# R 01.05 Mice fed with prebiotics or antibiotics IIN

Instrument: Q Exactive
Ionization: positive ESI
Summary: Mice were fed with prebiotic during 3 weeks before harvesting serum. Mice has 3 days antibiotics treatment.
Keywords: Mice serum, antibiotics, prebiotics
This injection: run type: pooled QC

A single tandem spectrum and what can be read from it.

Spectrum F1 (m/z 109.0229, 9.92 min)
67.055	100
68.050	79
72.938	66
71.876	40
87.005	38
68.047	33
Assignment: Likely inorganic or metal-containing ion. This scan alone may not settle the call. (p = 0.78)
